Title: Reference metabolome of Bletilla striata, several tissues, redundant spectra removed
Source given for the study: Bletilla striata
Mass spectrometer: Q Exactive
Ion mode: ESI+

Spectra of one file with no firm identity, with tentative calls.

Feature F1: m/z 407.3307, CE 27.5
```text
67.055;34 C5H7+
69.071;31 C5H9+
79.055;31 C6H7+
81.071;71 C6H9+
93.071;58 C7H9+
95.086;80 C7H11+
105.070;55 C8H9+
107.086;49 C8H11+
109.102;45 C8H13+
119.086;50 C9H11+
121.101;42 C9H13+
131.086;28 C10H11+
133.102;29 C10H13+
145.101;37 C11H13+
147.117;28 C11H15+
157.101;37 C12H13+
159.117;47 C12H15+
173.133;37 C13H17+
201.164;28 C15H21+
239.179;32 C18H23+
333.151;92
407.332;100 C29H43O+ precursor
```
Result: The ion is C29H43O+.

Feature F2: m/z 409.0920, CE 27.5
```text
107.050;15 C7H7O+
137.023;4 C7H5O3+
153.018;6 C7H5O4+
165.018;3
201.055;3
229.050;6 C13H9O4+
257.044;4
303.050;100 C15H11O7+
304.054;3
```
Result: Best ion formula, uncertain: C22H17O8+.
Candidates for C22H16O8 [M+H]+, with the chance of each: O=c1c(OCc2ccccc2O)c(-c2ccc(O)c(O)c2)oc2cc(O)cc(O)c12 0.12; something else 0.88

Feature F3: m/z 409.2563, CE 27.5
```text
67.055;1 C5H7+
69.071;1 C5H9+
79.055;1 C6H7+
81.071;4 C6H9+
91.055;1 C7H7+
93.070;2 C7H9+
95.049;1 C6H7O+
95.086;2 C7H11+
105.070;2 C8H9+
107.049;1 C7H7O+
107.086;1 C8H11+
109.102;1 C8H13+
117.070;1 C9H9+
119.086;1 C9H11+
121.101;1 C9H13+
131.085;2 C10H11+
133.102;1 C10H13+
145.101;1 C11H13+
147.117;1 C11H15+
275.202;1 C18H27O2+
309.167;1
409.256;100 C21H38NaO6+ precursor
```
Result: Best ion formula, uncertain: C21H38NaO6+.

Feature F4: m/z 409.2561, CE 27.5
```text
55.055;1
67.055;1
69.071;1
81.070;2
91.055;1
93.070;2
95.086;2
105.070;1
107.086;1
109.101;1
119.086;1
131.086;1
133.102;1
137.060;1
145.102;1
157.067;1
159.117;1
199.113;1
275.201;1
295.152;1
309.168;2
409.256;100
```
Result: Fragments with one fitting formula: 159.117 C12H15+, 133.102 C10H13+, 131.086 C10H11+, 119.086 C9H11+, 109.101 C8H13+, 107.086 C8H11+, 105.070 C8H9+, 95.086 C7H11+, 93.070 C7H9+, 91.055 C7H7+, 81.070 C6H9+, 69.071 C5H9+. Possible markers: 91.055 (benzyl or tropylium). Candidate ion formulas, none certain: C21H36F3O4+ 0.19.

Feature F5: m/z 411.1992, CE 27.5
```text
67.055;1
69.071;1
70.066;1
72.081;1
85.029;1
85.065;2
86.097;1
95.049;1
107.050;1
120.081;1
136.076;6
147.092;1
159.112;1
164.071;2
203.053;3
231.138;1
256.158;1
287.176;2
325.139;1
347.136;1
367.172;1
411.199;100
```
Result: Fragments with one fitting formula: 147.092 C9H11N2+, 136.076 C8H10NO+, 120.081 C8H10N+, 107.050 C7H7O+, 95.049 C6H7O+, 86.097 C5H12N+, 85.065 C5H9O+, 85.029 C4H5O2+, 72.081 C4H10N+, 70.066 C4H8N+, 69.071 C5H9+. Possible markers: 136.076 (tyrosine immonium), 70.066 (proline immonium).

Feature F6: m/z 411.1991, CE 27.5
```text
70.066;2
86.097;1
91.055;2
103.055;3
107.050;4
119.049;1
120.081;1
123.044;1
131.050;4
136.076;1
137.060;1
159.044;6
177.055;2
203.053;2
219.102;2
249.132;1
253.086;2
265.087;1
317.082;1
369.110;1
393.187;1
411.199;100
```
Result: Fragments with one fitting formula: 123.044 C7H7O2+, 120.081 C8H10N+, 107.050 C7H7O+, 103.055 C8H7+, 91.055 C7H7+, 86.097 C5H12N+, 70.066 C4H8N+. Possible markers: 120.081 (phenylalanine immonium), 91.055 (benzyl or tropylium), 86.097 (leucine or isoleucine immonium).

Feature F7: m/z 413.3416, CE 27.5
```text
55.055;26 C4H7+
67.055;54 C5H7+
69.071;30 C5H9+
79.055;32 C6H7+
81.071;86 C6H9+
91.055;30 C7H7+
93.070;76 C7H9+
95.086;69 C7H11+
105.070;41 C8H9+
107.086;74 C8H11+
109.102;35 C8H13+
119.086;37 C9H11+
121.102;33 C9H13+
131.086;33 C10H11+
133.101;24 C10H13+
135.117;34 C10H15+
145.101;33 C11H13+
147.117;25 C11H15+
149.133;29 C11H17+
159.117;32 C12H15+
173.132;21 C13H17+
413.341;100 C28H45O2+ precursor
```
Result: Best ion formula, uncertain: C28H45O2+.

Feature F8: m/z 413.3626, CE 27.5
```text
55.055;53 C4H7+
57.034;23 C3H5O+
57.071;50 C4H9+
67.055;25 C5H7+
69.071;72 C5H9+
71.086;38 C5H11+
81.071;39 C6H9+
83.086;47 C6H11+
85.102;18 C6H13+
93.070;17 C7H9+
95.086;32 C7H11+
97.065;9 C6H9O+
97.102;33 C7H13+
107.086;17 C8H11+
109.102;17 C8H13+
111.117;8 C8H15+
121.102;16 C9H13+
135.117;12 C10H15+
149.133;10 C11H17+
321.315;14
395.353;16 C25H47O3+ loss of H2O
413.363;100 C25H49O4+ precursor
```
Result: The ion is C25H49O4+.

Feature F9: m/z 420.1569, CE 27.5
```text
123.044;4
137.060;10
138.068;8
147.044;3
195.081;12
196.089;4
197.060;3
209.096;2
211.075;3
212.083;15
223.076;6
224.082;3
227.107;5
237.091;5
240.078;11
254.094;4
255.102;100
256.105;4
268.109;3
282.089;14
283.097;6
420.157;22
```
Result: Candidate ion formulas, none certain: C23H22N3O5+ 0.12.

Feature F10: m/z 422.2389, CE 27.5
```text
69.071;9 C5H9+
70.066;40
81.071;20 C6H9+
85.029;34 C4H5O2+
86.097;28
91.055;8 C7H7+
93.070;11 C7H9+
95.086;12 C7H11+
99.044;9 C5H7O2+
105.070;16 C8H9+
107.050;68 C7H7O+
107.086;12 C8H11+
111.081;14 C7H11O+
116.071;77
123.117;13 C9H15+
147.117;40 C11H15+
165.127;22 C11H17O+
173.129;24
201.123;13
207.138;14 C13H19O2+
225.149;100 C13H21O3+
243.159;10
```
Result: Best ion formula, uncertain: C19H36NO9+.

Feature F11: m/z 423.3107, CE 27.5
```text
55.055;11 C4H7+
67.055;17 C5H7+
69.071;20 C5H9+
79.055;11 C6H7+
81.071;33 C6H9+
83.086;10 C6H11+
93.070;20 C7H9+
95.086;26 C7H11+
105.070;15 C8H9+
107.086;19 C8H11+
109.065;14 C7H9O+
109.102;15 C8H13+
119.086;18 C9H11+
121.101;15 C9H13+
123.081;59 C8H11O+
135.080;10 C9H11O+
135.117;10 C10H15+
159.117;11 C12H15+
179.143;27 C12H19O+
331.263;39
349.273;10
423.311;100 C25H43O5+ precursor
```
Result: Likely formula C25H42O5 ([M+H]+, ion C25H43O5+).
Candidates for C25H42O5 [M+H]+, with the chance of each: CCCCCc1oc(C=CCCCCCCCCC(=O)OCC(O)CO)c(C)c1C (in silico) 0.16; something else 0.84

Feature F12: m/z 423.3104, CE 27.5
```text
55.055;11 C4H7+
67.055;16 C5H7+
69.071;14 C5H9+
79.055;11 C6H7+
81.071;30 C6H9+
93.070;19 C7H9+
95.086;27 C7H11+
105.070;15 C8H9+
107.086;18 C8H11+
109.065;14 C7H9O+
109.102;13 C8H13+
119.086;13 C9H11+
121.101;13 C9H13+
123.081;52 C8H11O+
133.101;9 C10H13+
135.081;14 C9H11O+
135.117;9 C10H15+
149.133;8 C11H17+
179.143;47 C12H19O+
331.263;42
349.273;11
423.311;100 C25H43O5+ precursor
```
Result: Likely formula C25H42O5 ([M+H]+, ion C25H43O5+).
Candidates for C25H42O5 [M+H]+, with the chance of each: CCCCCc1oc(C=CCCCCCCCCC(=O)OCC(O)CO)c(C)c1C (in silico) 0.16; something else 0.84

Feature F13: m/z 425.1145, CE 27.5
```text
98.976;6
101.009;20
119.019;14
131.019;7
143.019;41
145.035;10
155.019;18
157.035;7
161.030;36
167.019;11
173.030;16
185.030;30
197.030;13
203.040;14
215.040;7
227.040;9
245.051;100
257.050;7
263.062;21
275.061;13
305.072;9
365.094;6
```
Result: Mass differences fit C6H10O5 to 263.062, C6H12O6 to 245.051, C12H20O10 to 101.009.

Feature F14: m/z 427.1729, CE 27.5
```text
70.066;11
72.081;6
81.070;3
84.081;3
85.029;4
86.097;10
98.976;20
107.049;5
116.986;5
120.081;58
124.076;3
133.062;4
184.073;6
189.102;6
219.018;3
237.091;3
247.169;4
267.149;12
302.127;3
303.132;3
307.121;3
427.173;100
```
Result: Fragments with one fitting formula: 120.081 C8H10N+, 107.049 C7H7O+, 86.097 C5H12N+, 85.029 C4H5O2+, 72.081 C4H10N+, 70.066 C4H8N+. Possible markers: 120.081 (phenylalanine immonium), 70.066 (proline immonium).

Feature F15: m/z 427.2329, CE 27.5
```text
55.055;19 C4H7+
69.034;21 C4H5O+
69.071;8 C5H9+
81.071;8 C6H9+
83.050;22 C5H7O+
85.029;44 C4H5O2+
93.071;8 C7H9+
95.050;31 C6H7O+
95.086;11 C7H11+
97.029;13 C5H5O2+
101.060;16 C5H9O2+
105.070;13 C8H9+
107.050;23 C7H7O+
107.086;12 C8H11+
109.102;10 C8H13+
119.086;8 C9H11+
127.039;8 C6H7O3+
135.117;9 C10H15+
165.128;64 C11H17O+
232.071;14
247.170;37 C16H23O2+
265.180;100 C16H25O3+
```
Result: Likely formula C22H34O8 ([M+H]+, ion C22H35O8+).
